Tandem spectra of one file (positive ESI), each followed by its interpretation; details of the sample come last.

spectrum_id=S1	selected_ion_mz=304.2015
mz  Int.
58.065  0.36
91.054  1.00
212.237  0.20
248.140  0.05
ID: Ion C17H26N3O2+, likely [M+H]+ of C17H25N3O2; structure open. Confidence 0.71. The spectrum may be mixed. Elutes at 0.8 min. CE 50.
Peak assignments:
- m/z 58.065 C3H8N+
- m/z 91.054 C7H7+
- m/z 248.140 C13H18N3O2+ loss of C4H8

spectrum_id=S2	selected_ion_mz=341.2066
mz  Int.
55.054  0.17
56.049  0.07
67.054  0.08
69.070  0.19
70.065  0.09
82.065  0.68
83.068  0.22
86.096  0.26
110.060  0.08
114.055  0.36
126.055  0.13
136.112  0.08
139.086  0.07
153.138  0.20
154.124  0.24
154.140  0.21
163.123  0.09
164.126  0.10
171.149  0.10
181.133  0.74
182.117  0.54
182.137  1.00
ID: Tentative composition C17H29N2O5+. Another ion of the same compound would help confirm this. Confidence 0.80. The spectrum may be mixed. Elutes at 0.8 min. CE 50.
Peak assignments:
- m/z 55.054 C4H7+
- m/z 56.049 C3H6N+
- m/z 67.054 C5H7+
- m/z 69.070 C5H9+
- m/z 70.065 C4H8N+
- m/z 82.065 C5H8N+
- m/z 86.096 C5H12N+
- m/z 110.060 C6H8NO+
- m/z 114.055 C5H8NO2+
- m/z 126.055 C6H8NO2+
- m/z 136.112 C9H14N+
- m/z 139.086 C7H11N2O+
- m/z 153.138 C9H17N2+
- m/z 163.123 C10H15N2+
- m/z 171.149 C9H19N2O+
- m/z 181.133 C10H17N2O+
- m/z 182.117 C10H16NO2+

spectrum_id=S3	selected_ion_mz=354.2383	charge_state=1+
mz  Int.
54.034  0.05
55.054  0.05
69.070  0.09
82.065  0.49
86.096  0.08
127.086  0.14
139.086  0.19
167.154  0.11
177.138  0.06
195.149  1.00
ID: Ion C18H32N3O4+, likely [M+H]+ of C18H31N3O4; structure open. Likely class: Carboxylic acids and derivatives. Confidence 0.85. Elutes at 0.8 min. CE 50.
Peak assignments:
- m/z 54.034 C3H4N+
- m/z 55.054 C4H7+
- m/z 69.070 C5H9+
- m/z 82.065 C5H8N+
- m/z 86.096 C5H12N+
- m/z 127.086 C6H11N2O+
- m/z 139.086 C7H11N2O+
- m/z 167.154 C10H19N2+
- m/z 177.138 C11H17N2+
- m/z 195.149 C11H19N2O+

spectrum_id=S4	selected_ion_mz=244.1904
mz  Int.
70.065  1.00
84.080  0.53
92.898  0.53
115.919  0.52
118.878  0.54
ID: Composition C13H26NO3+; not identified further. Some main peaks are unassigned, so the spectrum may be mixed. Elutes at 0.8 min. CE 50.

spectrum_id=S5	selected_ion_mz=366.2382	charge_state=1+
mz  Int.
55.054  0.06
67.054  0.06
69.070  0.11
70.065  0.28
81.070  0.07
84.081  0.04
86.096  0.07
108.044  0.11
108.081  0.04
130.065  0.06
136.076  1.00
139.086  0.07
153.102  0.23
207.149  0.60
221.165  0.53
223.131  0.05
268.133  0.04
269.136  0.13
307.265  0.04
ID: Tentative composition C19H32N3O4+. Another ion of the same compound would help confirm this. Confidence 0.79. Elutes at 0.8 min. CE 50.
Peak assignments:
- m/z 55.054 C4H7+
- m/z 67.054 C5H7+
- m/z 69.070 C5H9+
- m/z 70.065 C4H8N+
- m/z 81.070 C6H9+
- m/z 84.081 C5H10N+
- m/z 86.096 C5H12N+
- m/z 108.044 C6H6NO+
- m/z 108.081 C7H10N+
- m/z 130.065 C9H8N+
- m/z 136.076 C8H10NO+
- m/z 139.086 C7H11N2O+
- m/z 153.102 C8H13N2O+
- m/z 207.149 C12H19N2O+
- m/z 221.165 C13H21N2O+
- m/z 269.136 C12H19N3O4+•

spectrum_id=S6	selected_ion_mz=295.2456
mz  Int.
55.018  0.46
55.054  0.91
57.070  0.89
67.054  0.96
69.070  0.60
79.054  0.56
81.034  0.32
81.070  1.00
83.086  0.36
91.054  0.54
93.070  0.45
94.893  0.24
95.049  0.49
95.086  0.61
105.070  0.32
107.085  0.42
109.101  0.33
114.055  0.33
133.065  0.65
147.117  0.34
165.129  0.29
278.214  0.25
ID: Composition C18H32NO2+; not identified further. The selected precursor is its M+1 isotope peak. Confidence 0.92. The spectrum may be mixed. Elutes at 0.8 min. CE 50.

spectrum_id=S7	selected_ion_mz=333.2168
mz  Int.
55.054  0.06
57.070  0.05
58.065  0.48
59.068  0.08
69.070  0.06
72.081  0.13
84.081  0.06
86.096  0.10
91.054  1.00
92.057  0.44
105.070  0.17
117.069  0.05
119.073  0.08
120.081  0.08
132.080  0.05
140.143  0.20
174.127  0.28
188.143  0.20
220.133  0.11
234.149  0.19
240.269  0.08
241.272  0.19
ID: Tentative composition C19H29N2O3+. Confidence 0.76. Elutes at 0.8 min. CE 50.
Peak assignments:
- m/z 55.054 C4H7+
- m/z 57.070 C4H9+
- m/z 58.065 C3H8N+
- m/z 69.070 C5H9+
- m/z 72.081 C4H10N+
- m/z 84.081 C5H10N+
- m/z 86.096 C5H12N+
- m/z 91.054 C7H7+
- m/z 105.070 C8H9+
- m/z 117.069 C9H9+
- m/z 120.081 C8H10N+
- m/z 132.080 C9H10N+
- m/z 140.143 C9H18N+
- m/z 174.127 C12H16N+
- m/z 188.143 C13H18N+
- m/z 220.133 C13H18NO2+
- m/z 234.149 C14H20NO2+ loss of C5H9NO

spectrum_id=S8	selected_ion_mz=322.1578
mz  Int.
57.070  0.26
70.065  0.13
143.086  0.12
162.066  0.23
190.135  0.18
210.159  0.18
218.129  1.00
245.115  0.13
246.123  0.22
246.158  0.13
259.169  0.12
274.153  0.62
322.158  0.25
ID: Fragments with one fitting formula: 143.086 C11H11+, 70.065 C4H8N+, 57.070 C4H9+. Elutes at 0.8 min. CE 50.

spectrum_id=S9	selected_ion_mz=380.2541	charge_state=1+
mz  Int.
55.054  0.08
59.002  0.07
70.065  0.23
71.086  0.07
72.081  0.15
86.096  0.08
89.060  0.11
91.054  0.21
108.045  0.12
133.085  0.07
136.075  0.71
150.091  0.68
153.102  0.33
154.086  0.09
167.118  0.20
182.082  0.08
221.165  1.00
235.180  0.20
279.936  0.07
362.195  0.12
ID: Tentative composition C20H34N3O4+. Confidence 0.68. Elutes at 0.8 min. CE 50.
Peak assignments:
- m/z 55.054 C4H7+
- m/z 70.065 C4H8N+
- m/z 71.086 C5H11+
- m/z 72.081 C4H10N+
- m/z 86.096 C5H12N+
- m/z 91.054 C7H7+
- m/z 108.045 C6H6NO+
- m/z 136.075 C8H10NO+
- m/z 150.091 C9H12NO+
- m/z 153.102 C8H13N2O+
- m/z 154.086 C8H12NO2+
- m/z 167.118 C9H15N2O+
- m/z 182.082 C9H12NO3+
- m/z 221.165 C13H21N2O+
- m/z 235.180 C14H23N2O+

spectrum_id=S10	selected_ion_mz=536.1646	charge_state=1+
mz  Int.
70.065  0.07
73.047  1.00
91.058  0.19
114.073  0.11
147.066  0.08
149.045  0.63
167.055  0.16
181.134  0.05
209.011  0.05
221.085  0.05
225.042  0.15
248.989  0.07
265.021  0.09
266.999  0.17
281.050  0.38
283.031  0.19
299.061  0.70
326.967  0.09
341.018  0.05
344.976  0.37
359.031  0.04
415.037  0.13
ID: Fragments with one fitting formula: 147.066 C7H7N4+, 70.065 C4H8N+. Elutes at 0.8 min. CE 50.

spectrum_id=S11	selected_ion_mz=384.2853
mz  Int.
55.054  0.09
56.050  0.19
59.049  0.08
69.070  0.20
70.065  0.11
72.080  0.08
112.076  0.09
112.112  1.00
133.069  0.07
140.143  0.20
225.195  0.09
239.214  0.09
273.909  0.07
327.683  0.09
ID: Ion C20H38N3O4+, likely [M+H]+ of C20H37N3O4; structure open. Confidence 0.75. Elutes at 0.8 min. CE 50.
Peak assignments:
- m/z 55.054 C4H7+
- m/z 56.050 C3H6N+
- m/z 59.049 C3H7O+
- m/z 69.070 C5H9+
- m/z 70.065 C4H8N+
- m/z 72.080 C4H10N+
- m/z 112.076 C6H10NO+
- m/z 112.112 C7H14N+
- m/z 140.143 C9H18N+

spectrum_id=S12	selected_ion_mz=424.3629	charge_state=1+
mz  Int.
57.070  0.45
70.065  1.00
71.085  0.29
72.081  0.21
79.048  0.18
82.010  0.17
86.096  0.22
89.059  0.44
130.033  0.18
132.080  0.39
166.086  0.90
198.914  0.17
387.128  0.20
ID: Tentative composition C22H50NO6+. Likely class: Organooxygen compounds. This scan alone may not settle the call. Confidence 0.81. Elutes at 0.8 min. CE 50.
Peak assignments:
- m/z 57.070 C4H9+
- m/z 71.085 C5H11+

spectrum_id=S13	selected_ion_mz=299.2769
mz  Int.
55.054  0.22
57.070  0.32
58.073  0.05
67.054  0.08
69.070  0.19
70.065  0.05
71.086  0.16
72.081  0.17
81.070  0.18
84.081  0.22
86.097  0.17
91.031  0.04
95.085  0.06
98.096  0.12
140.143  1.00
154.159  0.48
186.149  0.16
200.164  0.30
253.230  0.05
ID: Composition C18H36NO2+; not identified further. The selected precursor is its M+1 isotope peak. Confidence 0.97. The spectrum may be mixed. Elutes at 0.8 min. CE 50.

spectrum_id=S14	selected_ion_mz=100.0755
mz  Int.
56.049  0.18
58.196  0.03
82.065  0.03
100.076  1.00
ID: Composition C5H10NO+; not identified further. Confidence 1.00. Elutes at 0.8 min. CE 50.
Peak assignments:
- m/z 56.049 C3H6N+ loss of C2H4O
- m/z 82.065 C5H8N+ loss of H2O
- m/z 100.076 C5H10NO+ precursor

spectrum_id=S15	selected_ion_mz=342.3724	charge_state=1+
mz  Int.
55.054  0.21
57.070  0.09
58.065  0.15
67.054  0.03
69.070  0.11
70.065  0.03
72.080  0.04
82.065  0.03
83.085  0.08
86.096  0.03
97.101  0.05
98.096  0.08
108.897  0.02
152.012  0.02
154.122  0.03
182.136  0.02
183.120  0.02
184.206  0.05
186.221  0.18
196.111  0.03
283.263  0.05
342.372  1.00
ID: Tentatively the lipid SPB 22:0;O (C22H47NO, [M+H]+). Confidence 0.53. Elutes at 0.8 min. CE 50.
Peak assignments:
- m/z 55.054 C4H7+
- m/z 57.070 C4H9+
- m/z 58.065 C3H8N+
- m/z 67.054 C5H7+
- m/z 69.070 C5H9+
- m/z 70.065 C4H8N+
- m/z 72.080 C4H10N+
- m/z 83.085 C6H11+
- m/z 86.096 C5H12N+
- m/z 97.101 C7H13+
- m/z 98.096 C6H12N+
- m/z 184.206 C12H26N+
- m/z 186.221 C12H28N+
- m/z 342.372 C22H48NO+ precursor

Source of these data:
Organism or sample type: Escherichia coli
Instrument: Thermo Orbitrap Exploris 240
Strain: clinical isolate
Material: culture supernatant
Treatment: untreated growth control
Time: 4 h
Data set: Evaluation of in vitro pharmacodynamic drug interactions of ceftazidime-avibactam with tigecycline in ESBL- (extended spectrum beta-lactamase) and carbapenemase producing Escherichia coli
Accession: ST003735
